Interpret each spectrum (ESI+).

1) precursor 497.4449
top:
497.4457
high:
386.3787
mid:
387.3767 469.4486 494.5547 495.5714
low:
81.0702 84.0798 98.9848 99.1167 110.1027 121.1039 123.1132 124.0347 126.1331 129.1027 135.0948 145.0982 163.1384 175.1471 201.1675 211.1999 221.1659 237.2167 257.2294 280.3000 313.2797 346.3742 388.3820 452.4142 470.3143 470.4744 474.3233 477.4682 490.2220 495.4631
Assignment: Mass differences fit CO to 469.4486. Low-mass fragments fit 99.1167 C7H15+, 84.0798 C5H10N+, 81.0702 C6H9+. Retention 591 s.

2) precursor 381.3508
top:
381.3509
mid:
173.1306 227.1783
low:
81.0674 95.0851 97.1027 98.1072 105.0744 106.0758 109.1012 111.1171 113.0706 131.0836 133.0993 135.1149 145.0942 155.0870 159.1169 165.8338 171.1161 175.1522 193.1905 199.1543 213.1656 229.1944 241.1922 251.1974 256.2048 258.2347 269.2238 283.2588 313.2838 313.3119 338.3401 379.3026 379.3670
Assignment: The ion is C28H45+. Another ion of the same compound would help confirm this. Retention 528 s.

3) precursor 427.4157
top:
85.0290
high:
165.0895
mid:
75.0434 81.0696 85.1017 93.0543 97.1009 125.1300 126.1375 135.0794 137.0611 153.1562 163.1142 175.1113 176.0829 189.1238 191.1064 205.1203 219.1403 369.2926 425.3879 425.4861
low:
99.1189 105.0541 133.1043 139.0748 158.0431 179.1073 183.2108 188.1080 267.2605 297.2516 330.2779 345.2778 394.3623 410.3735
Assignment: Low-mass fragments fit 105.0541 C4H9O3+, 97.1009 C7H13+, 93.0543 C3H9O3+, 85.1017 C6H13+, 85.0290 C4H5O2+, 81.0696 C6H9+, 75.0434 C3H7O2+. Retention 561 s.

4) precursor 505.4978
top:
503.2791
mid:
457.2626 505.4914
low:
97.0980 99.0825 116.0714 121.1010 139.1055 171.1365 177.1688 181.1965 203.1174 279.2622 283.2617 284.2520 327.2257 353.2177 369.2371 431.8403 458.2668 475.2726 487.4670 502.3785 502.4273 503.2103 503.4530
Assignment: Tentative composition C34H65O2+. Another ion of the same compound would help confirm this. Much of the strong signal is not assigned to this ion. Retention 626 s.

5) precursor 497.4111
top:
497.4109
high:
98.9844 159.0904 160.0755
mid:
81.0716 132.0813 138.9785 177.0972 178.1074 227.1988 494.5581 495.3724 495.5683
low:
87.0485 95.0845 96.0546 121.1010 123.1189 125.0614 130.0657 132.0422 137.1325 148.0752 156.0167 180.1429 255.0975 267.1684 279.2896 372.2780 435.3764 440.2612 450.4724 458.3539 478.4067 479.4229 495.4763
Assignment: Tentatively the lipid FA 22:1 amide of serotonin (C32H52N2O2, [M+H]+). Retention 524 s.

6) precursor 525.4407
top:
160.0757 [C10H10NO+] 525.4431 [C34H57N2O2+ precursor]
high:
159.0917 [C10H11N2+] 250.2527 [C17H32N+]
mid:
130.0640 [C9H8N+] 177.1008 [C10H13N2O+] 251.2518 264.2648 504.4753 505.4785 522.4808 523.4877
low:
81.0700 [C6H9+] 83.0885 114.0558 121.0971 [C4H13N2O2+] 132.0822 142.0668 161.0768 178.1070 227.2039 238.2530 [C16H32N+] 239.2602 254.2454 262.2518 [C18H32N+] 263.2508 268.2696 492.4749 493.4804 506.4905 507.4285 [C34H55N2O+ loss of H2O] 508.4329 508.5004 510.4951 522.5988 523.4204
Assignment: Likely the lipid FA 24:1 amide of serotonin (C34H56N2O2, [M+H]+). Retention 554 s.

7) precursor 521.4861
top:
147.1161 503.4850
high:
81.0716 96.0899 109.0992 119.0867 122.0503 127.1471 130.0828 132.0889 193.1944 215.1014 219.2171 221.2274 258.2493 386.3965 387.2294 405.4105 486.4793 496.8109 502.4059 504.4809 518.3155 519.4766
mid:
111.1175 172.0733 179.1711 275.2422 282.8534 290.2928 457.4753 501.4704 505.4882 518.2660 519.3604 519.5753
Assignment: Low-mass fragments fit 147.1161 C11H15+, 127.1471 C9H19+. Retention 614 s.

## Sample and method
Organism: Homo sapiens
Mass spectrometer: maXis
Study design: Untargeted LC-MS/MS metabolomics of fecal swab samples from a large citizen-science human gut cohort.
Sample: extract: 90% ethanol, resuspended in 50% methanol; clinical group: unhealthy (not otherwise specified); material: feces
Project: AmericanGut3K dataset
Keywords: Fecal
Accession: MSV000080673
